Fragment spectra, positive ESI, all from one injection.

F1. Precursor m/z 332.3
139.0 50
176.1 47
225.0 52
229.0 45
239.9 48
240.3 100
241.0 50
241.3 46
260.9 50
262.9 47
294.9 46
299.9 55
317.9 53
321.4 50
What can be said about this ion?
Best ion formula, uncertain: C23H42N+. A better scan would help confirm this. Observed at 6.7 min.

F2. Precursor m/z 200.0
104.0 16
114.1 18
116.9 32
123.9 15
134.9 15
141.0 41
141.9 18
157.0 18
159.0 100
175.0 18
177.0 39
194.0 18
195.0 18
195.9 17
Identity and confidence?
Likely inorganic or metal-containing ion. Estimated probability 0.65. Observed at 7.2 min.

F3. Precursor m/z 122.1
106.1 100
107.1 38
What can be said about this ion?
[M+H]+ of C8H11N; a weak lead is N,N-Dimethylaniline, CN(C)c1ccccc1 or something close to it. Estimated probability 0.58. Observed at 7.2 min.
Candidates for C8H11N [M+H]+, with the chance of each: N,N-Dimethylaniline, CN(C)c1ccccc1 (0.29); 2,4,6-Trimethylpyridine, Cc1cc(C)nc(C)c1 (0.05); none of these (0.66)

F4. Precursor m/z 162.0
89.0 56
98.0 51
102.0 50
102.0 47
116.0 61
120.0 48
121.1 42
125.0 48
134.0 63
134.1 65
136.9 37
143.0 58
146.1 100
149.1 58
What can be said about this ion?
Likely inorganic or metal-containing ion. Estimated probability 0.65. Observed at 6.7 min.

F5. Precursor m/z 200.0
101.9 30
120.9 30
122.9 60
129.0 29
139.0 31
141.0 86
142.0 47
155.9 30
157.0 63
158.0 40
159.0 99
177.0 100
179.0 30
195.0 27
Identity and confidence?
Likely inorganic or metal-containing ion. Estimated probability 0.80. Observed at 6.8 min.

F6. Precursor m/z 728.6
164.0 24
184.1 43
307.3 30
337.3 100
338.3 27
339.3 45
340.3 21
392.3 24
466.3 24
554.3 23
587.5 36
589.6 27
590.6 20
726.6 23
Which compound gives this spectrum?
Best ion formula, uncertain: C41H79NO7P+. Observed at 8.0 min.

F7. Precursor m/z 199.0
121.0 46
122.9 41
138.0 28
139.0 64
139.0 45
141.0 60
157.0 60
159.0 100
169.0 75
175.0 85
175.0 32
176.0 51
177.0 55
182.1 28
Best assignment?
Likely inorganic or metal-containing ion. Estimated probability 0.65. Observed at 7.3 min.

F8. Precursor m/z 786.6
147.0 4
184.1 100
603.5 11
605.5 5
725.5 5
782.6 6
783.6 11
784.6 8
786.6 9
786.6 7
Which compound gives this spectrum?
Best ion formula, uncertain: C44H85NO8P+. Likely class: Glycerophospholipids. Estimated probability 0.75. Observed at 6.9 min.

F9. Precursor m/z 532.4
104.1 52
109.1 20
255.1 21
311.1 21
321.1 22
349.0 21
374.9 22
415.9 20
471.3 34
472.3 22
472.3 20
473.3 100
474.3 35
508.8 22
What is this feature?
Best ion formula, uncertain: C26H56NNaO6P+. A better scan would help confirm this. Observed at 7.1 min.

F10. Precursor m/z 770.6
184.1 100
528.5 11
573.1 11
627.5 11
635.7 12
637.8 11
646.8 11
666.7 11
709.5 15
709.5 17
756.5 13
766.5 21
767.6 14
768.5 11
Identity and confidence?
Best ion formula, uncertain: C44H85NO7P+. A better scan would help confirm this. Observed at 7.5 min.

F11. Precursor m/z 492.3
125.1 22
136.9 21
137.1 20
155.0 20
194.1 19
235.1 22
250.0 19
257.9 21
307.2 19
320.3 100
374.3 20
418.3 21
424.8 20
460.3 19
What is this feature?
Composition C25H51NO6P+; not identified further. A better scan would help confirm this. Observed at 7.1 min.

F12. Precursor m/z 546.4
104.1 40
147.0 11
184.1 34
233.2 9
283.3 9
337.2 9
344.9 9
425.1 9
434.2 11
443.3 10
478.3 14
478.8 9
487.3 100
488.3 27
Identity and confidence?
A weak lead: LPC 18:0, C26H54NO7P, [M+Na]+. Estimated probability 0.69. Observed at 6.9 min.

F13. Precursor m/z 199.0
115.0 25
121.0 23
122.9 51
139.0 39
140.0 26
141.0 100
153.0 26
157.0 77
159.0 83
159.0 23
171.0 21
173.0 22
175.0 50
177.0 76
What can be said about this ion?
Likely inorganic or metal-containing ion. Estimated probability 0.80. Observed at 6.7 min.

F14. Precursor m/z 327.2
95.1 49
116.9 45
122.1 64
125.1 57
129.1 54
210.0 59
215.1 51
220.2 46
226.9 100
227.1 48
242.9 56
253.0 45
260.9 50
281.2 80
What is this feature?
Best ion formula, uncertain: C20H32NaO2+. This ion alone may not settle the call. Observed at 7.8 min.

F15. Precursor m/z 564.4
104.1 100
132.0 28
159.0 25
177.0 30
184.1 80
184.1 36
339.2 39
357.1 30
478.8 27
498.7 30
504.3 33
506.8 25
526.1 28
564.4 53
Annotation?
Best ion formula, uncertain: C30H63NO6P+. A better scan would help confirm this. Observed at 8.0 min.

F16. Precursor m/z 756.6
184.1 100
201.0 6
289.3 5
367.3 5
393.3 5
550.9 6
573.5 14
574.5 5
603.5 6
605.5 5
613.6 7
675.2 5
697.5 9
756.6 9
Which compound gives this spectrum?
Best ion formula, uncertain: C42H79NO8P+. Estimated probability 0.58. Observed at 7.4 min.

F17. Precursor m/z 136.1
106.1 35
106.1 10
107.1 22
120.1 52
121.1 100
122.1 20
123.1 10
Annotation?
Composition C9H14N+; not identified further. Observed at 7.8 min.

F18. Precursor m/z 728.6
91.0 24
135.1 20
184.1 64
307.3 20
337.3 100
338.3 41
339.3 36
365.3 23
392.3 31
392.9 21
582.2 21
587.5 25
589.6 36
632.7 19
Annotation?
Best ion formula, uncertain: C41H79NO7P+. Observed at 7.3 min.

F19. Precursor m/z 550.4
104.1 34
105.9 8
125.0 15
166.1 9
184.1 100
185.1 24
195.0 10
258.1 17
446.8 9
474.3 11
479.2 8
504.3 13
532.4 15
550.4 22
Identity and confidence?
Probably LPC 20:1, C28H56NO7P, as [M+H]+. Estimated probability 0.75. Observed at 7.0 min.

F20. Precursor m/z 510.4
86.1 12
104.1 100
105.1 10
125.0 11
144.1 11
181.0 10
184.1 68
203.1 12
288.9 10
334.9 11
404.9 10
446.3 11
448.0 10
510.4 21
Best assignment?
Best ion formula, uncertain: C26H57NO6P+. Estimated probability 0.87. Observed at 7.1 min.

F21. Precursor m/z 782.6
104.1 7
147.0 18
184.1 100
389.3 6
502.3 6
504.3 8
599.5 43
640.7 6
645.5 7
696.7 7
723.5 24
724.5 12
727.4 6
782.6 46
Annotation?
Best ion formula, uncertain: C44H81NO8P+. Likely class: Glycerophospholipids. Estimated probability 0.69. Observed at 7.2 min.

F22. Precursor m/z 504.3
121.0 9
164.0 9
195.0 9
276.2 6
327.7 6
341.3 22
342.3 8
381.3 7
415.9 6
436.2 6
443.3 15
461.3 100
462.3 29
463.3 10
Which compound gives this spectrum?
Best ion formula, uncertain: C23H48NNaO7P+. A better scan would help confirm this. Estimated probability 0.64. Observed at 6.8 min.

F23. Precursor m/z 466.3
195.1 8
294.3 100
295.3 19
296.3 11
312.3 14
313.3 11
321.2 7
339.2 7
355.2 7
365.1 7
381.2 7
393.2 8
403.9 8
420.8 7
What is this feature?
Best ion formula, uncertain: C23H49NO6P+. Observed at 6.9 min.

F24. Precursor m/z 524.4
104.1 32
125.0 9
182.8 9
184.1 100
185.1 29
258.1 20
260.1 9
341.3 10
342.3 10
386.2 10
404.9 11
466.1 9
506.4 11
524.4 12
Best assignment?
Best ion formula, uncertain: C26H55NO7P+. Observed at 6.9 min.

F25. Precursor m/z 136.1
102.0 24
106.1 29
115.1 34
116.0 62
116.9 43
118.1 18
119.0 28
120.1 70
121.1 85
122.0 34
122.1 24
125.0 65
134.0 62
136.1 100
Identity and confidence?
Best ion formula, uncertain: C9H14N+. Observed at 6.9 min.

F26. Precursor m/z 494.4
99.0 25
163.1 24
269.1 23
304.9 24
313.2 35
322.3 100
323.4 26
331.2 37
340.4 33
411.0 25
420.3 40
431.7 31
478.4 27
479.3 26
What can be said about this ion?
Composition C25H53NO6P+; not identified further. A better scan would help confirm this. Observed at 7.6 min.

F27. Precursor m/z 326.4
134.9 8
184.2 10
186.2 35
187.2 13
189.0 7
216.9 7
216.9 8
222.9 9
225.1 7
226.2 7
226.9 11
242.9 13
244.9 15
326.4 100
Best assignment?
[M]+ of C22H48N; a weak lead is Didecyl-dimethylammonium, CCCCCCCCCC[N+](C)(C)CCCCCCCCCC or something close to it. Observed at 7.0 min.

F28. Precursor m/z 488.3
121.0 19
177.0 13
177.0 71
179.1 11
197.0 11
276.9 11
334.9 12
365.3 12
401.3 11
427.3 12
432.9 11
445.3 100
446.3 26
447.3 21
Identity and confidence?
A weak lead: LPE O-18:1, C23H48NO6P, [M+Na]+. A better scan would help confirm this. Estimated probability 0.67. Observed at 6.9 min.

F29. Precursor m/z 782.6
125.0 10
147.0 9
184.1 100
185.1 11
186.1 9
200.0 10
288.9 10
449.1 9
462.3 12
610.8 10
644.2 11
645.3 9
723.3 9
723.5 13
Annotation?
Ion C44H81NO8P+, likely [M+H]+ of C44H80NO8P; structure open. Estimated probability 0.75. Observed at 6.7 min.

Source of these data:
Sample origin: Homo sapiens
Acquired on: maXis
Material: sputum
Method: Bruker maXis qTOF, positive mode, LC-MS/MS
Extract: ethyl acetate then methanol
Clinical group: cystic fibrosis
Dataset: CF Sputum Samples Exacerbation Longitudinal
Repository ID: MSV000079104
